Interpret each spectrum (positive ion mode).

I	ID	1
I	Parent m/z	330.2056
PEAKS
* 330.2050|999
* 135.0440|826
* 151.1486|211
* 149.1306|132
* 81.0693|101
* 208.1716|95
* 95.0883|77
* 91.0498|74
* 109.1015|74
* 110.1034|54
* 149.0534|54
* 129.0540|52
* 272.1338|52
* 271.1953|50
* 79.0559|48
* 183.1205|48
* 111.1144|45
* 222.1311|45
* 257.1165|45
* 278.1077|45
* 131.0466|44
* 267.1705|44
Composition C20H28NO3+; not identified further. This scan alone may not settle the call. Confidence 0.93. RT = 5.8 min.
Peak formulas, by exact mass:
  81.0693 C6H9+
  109.1015 C8H13+
  129.0540 C6H9O3+
  135.0440 C8H7O2+ (loss of C12H21NO)
  151.1486 C11H19+ (loss of C9H9NO3)
  257.1165 C16H17O3+ (loss of C4H11N)
  330.2050 precursor

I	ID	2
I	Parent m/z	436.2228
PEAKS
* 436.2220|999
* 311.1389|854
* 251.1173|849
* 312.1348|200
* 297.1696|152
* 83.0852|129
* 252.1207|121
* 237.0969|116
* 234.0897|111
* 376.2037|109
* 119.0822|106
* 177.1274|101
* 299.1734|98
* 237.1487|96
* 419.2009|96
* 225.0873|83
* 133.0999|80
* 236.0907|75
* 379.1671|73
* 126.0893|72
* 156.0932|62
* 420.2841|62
Ion formula probably C25H30N3O4+. Confidence 0.81. RT = 4.6 min.
Peak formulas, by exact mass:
  83.0852 C6H11+
  133.0999 C10H13+
  177.1274 C12H17O+
  225.0873 C10H13N2O4+
  234.0897 C16H12NO+
  236.0907 C12H14NO4+
  237.1487 C14H21O3+ (loss of C11H9N3O)
  251.1173 C16H15N2O+ (loss of C9H15NO3)
  311.1389 C18H19N2O3+ (loss of C7H11NO)
  312.1348 C19H20O4+•
  436.2220 precursor

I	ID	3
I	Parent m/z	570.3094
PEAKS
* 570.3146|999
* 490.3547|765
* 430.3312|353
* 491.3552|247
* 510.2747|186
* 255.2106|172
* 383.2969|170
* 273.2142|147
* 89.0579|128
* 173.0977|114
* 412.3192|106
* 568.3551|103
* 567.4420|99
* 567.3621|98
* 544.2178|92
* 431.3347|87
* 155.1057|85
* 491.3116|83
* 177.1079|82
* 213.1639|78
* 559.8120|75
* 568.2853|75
By mass alone: 155.1057 C9H15O2+. No formula scored well. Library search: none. RT = 4.5 min

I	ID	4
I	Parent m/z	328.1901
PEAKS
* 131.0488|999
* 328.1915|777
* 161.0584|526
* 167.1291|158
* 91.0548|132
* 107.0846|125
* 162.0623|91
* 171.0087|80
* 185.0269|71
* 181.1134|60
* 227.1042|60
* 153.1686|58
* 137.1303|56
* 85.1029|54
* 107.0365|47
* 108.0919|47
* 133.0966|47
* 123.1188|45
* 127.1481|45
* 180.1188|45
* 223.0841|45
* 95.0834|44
Ion formula probably C20H26NO3+. Confidence 0.66. RT = 5.7 min.
Peak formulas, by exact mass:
  91.0548 C7H7+
  107.0846 C8H11+
  127.1481 C9H19+
  131.0488 C9H7O+ (loss of C11H19NO2)
  161.0584 C10H9O2+ (loss of C10H17NO)
  328.1915 precursor

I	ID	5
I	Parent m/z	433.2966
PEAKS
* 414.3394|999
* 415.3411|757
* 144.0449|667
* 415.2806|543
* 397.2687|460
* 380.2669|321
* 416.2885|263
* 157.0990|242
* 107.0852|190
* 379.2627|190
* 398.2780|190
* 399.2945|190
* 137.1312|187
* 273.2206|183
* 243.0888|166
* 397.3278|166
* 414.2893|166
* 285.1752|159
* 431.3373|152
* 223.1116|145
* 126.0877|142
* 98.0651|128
Ion formula probably C26H41O5+. This scan alone may not settle the call. Some main peaks are unassigned, so the spectrum may be mixed. RT = 4.1 min

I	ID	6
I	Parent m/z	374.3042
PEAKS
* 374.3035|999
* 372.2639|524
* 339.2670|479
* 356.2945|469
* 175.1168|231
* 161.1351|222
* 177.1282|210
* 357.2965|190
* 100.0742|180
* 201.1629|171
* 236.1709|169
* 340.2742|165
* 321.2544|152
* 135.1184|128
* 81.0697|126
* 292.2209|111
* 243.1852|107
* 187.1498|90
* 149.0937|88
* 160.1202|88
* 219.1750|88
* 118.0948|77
Composition C24H40NO2+; not identified further. This scan alone may not settle the call. RT = 5.8 min

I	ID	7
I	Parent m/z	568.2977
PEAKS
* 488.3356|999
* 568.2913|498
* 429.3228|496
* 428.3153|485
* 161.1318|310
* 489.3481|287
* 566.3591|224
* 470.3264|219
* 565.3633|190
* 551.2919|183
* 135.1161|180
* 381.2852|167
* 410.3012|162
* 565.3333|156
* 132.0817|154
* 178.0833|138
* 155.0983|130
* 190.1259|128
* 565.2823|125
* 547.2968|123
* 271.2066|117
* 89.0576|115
By mass alone: 161.1318 C12H17+, 135.1161 C10H15+. No formula scored well. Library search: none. RT = 4.4 min

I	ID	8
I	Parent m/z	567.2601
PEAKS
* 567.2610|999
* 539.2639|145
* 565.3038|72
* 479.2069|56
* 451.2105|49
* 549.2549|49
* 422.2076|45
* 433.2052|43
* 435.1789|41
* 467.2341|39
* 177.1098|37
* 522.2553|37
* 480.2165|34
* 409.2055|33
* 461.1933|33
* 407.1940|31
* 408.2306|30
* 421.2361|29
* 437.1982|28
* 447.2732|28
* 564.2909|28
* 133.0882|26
Precursor loses CO to 539.2639. No formula scored well. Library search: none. RT = 6.0 min

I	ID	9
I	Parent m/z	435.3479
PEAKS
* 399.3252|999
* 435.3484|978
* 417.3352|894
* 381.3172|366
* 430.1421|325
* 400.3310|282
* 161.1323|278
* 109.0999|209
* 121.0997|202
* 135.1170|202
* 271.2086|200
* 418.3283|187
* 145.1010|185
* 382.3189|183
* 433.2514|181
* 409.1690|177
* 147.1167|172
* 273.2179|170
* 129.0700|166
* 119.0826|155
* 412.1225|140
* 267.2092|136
Precursor loses H2O to 417.3352, 2 H2O to 399.3252. By mass alone: 161.1323 C12H17+, 147.1167 C11H15+, 145.1010 C11H13+. No formula scored well. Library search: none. RT = 5.0 min

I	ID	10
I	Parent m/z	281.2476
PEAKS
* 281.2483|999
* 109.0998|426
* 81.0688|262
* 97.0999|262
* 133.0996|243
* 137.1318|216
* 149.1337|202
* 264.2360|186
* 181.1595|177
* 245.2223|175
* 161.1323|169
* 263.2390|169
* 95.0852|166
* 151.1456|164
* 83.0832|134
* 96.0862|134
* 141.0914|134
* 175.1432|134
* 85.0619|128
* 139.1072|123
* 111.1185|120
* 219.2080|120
By mass alone: 137.1318 C10H17+, 95.0852 C7H11+. No formula scored well. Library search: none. RT = 6.0 min

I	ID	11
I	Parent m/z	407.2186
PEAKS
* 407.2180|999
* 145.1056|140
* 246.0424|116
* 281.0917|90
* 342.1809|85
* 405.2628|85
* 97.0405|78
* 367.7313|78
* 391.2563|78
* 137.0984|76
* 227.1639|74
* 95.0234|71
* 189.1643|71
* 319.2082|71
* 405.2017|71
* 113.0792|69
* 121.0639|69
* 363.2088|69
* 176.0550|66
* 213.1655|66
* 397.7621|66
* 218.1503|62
Ion formula probably C24H32NaO4+. This scan alone may not settle the call. RT = 4.6 min

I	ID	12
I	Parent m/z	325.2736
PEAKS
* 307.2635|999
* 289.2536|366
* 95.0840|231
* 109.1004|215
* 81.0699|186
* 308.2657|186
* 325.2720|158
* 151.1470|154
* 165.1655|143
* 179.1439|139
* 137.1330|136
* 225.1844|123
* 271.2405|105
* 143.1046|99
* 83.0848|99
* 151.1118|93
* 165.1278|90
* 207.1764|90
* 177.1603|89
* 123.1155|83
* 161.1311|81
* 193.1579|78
Composition C20H37O3+; not identified further. This scan alone may not settle the call. RT = 6.1 min

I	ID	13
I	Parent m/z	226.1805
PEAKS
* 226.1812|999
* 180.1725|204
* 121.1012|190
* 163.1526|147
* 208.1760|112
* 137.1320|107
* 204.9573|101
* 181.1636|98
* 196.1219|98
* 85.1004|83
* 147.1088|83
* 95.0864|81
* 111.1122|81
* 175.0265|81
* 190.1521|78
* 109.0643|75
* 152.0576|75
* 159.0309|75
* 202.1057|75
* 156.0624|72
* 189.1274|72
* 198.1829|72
By mass alone: 137.1320 C10H17+, 121.1012 C9H13+, 109.0643 C7H9O+, 85.1004 C6H13+. No formula scored well. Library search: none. RT = 4.1 min

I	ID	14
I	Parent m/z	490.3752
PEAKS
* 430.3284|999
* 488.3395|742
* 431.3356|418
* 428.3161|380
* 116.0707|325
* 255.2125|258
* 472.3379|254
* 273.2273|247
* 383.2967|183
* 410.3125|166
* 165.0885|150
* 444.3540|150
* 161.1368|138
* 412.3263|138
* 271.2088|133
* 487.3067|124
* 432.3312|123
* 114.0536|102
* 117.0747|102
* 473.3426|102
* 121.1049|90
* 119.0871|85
Precursor loses C6H6 to 412.3263. By mass alone: 116.0707 C5H10NO2+. No formula scored well. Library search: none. RT = 4.7 min

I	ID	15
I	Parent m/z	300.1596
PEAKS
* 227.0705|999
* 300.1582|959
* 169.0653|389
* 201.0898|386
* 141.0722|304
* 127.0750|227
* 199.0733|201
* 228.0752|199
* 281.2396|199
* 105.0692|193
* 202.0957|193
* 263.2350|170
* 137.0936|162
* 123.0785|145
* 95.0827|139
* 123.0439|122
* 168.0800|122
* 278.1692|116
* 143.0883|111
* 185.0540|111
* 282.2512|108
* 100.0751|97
Composition C18H22NO3+; not identified further. RT = 5.3 min

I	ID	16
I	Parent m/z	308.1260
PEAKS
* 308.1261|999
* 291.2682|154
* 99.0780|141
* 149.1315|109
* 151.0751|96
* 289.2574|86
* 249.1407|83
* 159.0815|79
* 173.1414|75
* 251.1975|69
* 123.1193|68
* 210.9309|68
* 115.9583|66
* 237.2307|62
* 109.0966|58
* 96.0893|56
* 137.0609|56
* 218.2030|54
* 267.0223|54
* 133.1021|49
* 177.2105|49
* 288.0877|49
Composition C17H19NNaO3+; not identified further. Another ion of the same compound would help confirm this. RT = 5.0 min

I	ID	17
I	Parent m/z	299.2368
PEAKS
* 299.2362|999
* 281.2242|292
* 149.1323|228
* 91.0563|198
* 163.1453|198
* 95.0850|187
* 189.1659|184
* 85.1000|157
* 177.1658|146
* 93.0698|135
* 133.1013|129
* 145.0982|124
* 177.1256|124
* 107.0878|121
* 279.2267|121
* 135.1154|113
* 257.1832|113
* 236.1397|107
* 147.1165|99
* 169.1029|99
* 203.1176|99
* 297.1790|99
Composition C21H31O+; not identified further. RT = 5.0 min

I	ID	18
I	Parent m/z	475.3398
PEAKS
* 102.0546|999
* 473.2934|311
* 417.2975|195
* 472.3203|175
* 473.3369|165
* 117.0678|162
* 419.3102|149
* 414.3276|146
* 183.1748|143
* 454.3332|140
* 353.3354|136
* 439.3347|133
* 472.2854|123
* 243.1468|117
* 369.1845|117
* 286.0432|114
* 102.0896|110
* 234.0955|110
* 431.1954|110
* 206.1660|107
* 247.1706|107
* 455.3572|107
Ion formula probably C29H47O5+. This scan alone may not settle the call. Some main peaks are unassigned, so the spectrum may be mixed. RT = 4.7 min

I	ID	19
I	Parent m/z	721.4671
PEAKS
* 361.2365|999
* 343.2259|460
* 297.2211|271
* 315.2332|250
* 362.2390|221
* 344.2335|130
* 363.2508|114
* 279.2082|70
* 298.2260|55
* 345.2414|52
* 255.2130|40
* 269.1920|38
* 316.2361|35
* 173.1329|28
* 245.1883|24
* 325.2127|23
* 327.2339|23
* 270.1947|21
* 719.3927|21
Ion formula probably C44H65O8+. Confidence 0.51. RT = 4.7 min.
Peak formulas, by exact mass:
  297.2211 C21H29O+
  343.2259 C22H31O3+
  344.2335 C22H32O3+•
  345.2414 C22H33O3+
  361.2365 C22H33O4+
  363.2508 C22H35O4+

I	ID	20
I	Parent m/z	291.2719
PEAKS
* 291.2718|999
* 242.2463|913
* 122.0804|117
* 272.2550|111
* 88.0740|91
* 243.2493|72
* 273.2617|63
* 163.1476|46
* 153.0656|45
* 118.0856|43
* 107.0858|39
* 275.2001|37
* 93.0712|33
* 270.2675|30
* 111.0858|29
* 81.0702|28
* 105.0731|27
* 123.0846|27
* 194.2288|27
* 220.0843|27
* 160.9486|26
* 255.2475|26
Ion formula probably C16H36NO3+. What was isolated is the M+1 isotope of that ion. Confidence 0.62. RT = 5.0 min

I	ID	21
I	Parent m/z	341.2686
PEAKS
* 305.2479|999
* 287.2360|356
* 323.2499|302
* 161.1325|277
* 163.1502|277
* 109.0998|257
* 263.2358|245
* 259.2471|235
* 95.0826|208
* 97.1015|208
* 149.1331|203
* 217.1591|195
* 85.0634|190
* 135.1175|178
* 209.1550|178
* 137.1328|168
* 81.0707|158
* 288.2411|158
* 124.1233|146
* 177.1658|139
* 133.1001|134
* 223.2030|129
Composition C20H37O4+; not identified further. RT = 5.3 min

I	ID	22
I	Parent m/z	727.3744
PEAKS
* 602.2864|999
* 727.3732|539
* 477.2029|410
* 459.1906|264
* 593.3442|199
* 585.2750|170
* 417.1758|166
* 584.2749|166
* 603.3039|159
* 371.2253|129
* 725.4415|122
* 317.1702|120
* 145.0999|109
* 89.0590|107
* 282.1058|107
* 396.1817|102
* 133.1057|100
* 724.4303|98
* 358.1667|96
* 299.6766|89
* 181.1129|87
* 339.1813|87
By mass alone: 89.0590 C4H9O2+. No formula scored well. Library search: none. RT = 4.5 min

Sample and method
Organism or sample type: Homo sapiens
Mass spectrometer: maXis impact HD
Study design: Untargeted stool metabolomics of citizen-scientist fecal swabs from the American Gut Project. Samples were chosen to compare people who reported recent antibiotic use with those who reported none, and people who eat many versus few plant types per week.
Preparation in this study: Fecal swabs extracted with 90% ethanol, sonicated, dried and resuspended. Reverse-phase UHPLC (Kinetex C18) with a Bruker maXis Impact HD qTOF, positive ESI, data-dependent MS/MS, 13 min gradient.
Extract: 90% ethanol-water
Method: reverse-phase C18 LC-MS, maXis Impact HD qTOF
Material: stool (fecal swab)
Project: American Gut Phase 1 - Metabolomics
